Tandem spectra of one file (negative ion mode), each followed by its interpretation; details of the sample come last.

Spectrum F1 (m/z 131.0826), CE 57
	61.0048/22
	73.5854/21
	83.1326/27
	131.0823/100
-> Composition C5H11N2O2-; not identified further. Possibly formed in the source. tR 562 s.

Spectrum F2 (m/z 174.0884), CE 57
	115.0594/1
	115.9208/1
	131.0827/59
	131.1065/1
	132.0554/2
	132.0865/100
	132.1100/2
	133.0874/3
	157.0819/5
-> Composition C6H12N3O3-; not identified further. A better scan would help confirm this. Much of the strong signal is not assigned to this ion. The spectrum may be mixed. tR 568 s.

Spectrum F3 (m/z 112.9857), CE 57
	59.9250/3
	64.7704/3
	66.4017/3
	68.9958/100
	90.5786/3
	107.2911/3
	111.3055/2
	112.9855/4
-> Ion C2F3O2-, likely [M-H]- of C2HF3O2; structure open. A better scan would help confirm this. tR 575 s.
Assigned peaks: 68.9958 CF3- loss of CO2; 112.9855 C2F3O2- precursor
Chance of each structure for C2HF3O2 [M-H]-: Trifluoroacetic acid, O=C(O)C(F)(F)F (0.34); difluoromethyl carbonofluoridate, O=C(F)OC(F)F (0.20); 2,2-difluoro-2-hydroxyacetyl fluoride, O=C(F)C(O)(F)F (0.04); other (0.42)

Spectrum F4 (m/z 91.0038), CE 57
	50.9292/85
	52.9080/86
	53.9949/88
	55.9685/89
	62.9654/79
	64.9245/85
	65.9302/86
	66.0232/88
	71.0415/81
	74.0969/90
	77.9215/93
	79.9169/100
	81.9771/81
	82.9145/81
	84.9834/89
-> Likely inorganic or metal-containing ion. tR 569 s.

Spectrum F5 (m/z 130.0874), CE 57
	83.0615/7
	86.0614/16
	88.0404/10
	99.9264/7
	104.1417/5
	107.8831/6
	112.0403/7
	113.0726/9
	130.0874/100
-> Ion C6H12NO2-, likely [M-H]- of C6H13NO2; structure open. tR 573 s.

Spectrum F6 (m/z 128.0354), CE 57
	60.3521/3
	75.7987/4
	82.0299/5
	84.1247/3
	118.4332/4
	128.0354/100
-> Composition C5H6NO3-; not identified further. A better scan would help confirm this. tR 564 s.

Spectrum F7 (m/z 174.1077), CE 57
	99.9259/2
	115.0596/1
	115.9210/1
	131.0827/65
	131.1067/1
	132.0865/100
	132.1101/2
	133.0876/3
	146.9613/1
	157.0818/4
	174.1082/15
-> Best ion formula, uncertain: C6H13N4O2-. What was isolated is the M+1 isotope of that ion. tR 569 s.

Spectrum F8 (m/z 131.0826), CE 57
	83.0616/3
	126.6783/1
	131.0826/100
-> Composition C5H11N2O2-; not identified further. Likely class: Carboxylic acids and derivatives. A better scan would help confirm this. tR 576 s.
Assigned peaks: 83.0616 C4H7N2- loss of CH4O2; 131.0826 C5H11N2O2- precursor

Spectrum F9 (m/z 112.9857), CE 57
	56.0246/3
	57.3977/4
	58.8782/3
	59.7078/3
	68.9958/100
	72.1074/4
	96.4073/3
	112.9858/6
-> Likely Trifluoroacetic acid, O=C(O)C(F)(F)F (C2HF3O2, [M-H]-). A better scan would help confirm this. tR 570 s.
Assigned peaks: 68.9958 CF3- loss of CO2; 112.9858 C2F3O2- precursor
Chance of each structure for C2HF3O2 [M-H]-: Trifluoroacetic acid, O=C(O)C(F)(F)F (0.77); other (0.23)

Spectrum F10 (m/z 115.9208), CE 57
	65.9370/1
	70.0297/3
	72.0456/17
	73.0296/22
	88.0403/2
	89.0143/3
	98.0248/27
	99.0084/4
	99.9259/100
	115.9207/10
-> No confident formula. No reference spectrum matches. The spectrum may be mixed. tR 578 s.

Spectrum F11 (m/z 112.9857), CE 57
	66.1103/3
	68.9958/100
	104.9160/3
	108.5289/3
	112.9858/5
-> Tentatively Trifluoroacetic acid, O=C(O)C(F)(F)F (C2HF3O2, [M-H]-). Likely class: Carboxylic acids and derivatives. A better scan would help confirm this. tR 565 s.
Assigned peaks: 68.9958 CF3- loss of CO2; 112.9858 C2F3O2- precursor
Chance of each structure for C2HF3O2 [M-H]-: Trifluoroacetic acid, O=C(O)C(F)(F)F (0.55); 2,2-difluoro-2-hydroxyacetyl fluoride, O=C(F)C(O)(F)F (0.05); difluoromethyl carbonofluoridate, O=C(F)OC(F)F (0.04); other (0.36)

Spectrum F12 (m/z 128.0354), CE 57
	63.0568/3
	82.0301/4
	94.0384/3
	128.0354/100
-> Composition C5H6NO3-; not identified further. tR 569 s.

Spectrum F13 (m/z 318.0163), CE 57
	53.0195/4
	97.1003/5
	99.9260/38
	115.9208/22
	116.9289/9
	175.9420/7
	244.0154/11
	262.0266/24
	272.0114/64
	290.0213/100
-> Precursor loses CO to 290.0213, CH2O2 to 272.0114, C2H2O3 to 244.0154. No confident formula. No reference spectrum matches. tR 574 s.

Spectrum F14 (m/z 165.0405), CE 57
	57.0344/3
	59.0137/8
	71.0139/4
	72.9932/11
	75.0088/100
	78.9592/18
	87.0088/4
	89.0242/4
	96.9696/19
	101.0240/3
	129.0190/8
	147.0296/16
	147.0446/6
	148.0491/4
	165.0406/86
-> Likely Xylonic acid, O=C(O)C(O)C(O)C(O)CO (C5H10O6, [M-H]-). Likely class: Organooxygen compounds. tR 569 s.
Assigned peaks: 59.0137 C2H3O2- acetate or sugar cross-ring ion; 72.9932 C2HO3- loss of C3H8O3; 75.0088 C2H3O3- loss of C3H6O3; 89.0242 C3H5O3- loss of C2H4O3; 129.0190 C5H5O4- loss of 2 H2O; 147.0296 C5H7O5- loss of H2O; 165.0406 C5H9O6- precursor
Chance of each structure for C5H10O6 [M-H]-: Xylonic acid, O=C(O)C(O)C(O)C(O)CO (0.75); other (0.25)

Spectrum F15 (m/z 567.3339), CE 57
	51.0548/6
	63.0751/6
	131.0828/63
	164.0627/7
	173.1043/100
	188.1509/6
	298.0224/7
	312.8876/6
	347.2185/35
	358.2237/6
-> No confident formula. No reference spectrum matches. tR 568 s.

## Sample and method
Organism listed for the study: Eggerthella lenta
MS platform: Thermo Q Exactive HF hybrid Orbitrap
This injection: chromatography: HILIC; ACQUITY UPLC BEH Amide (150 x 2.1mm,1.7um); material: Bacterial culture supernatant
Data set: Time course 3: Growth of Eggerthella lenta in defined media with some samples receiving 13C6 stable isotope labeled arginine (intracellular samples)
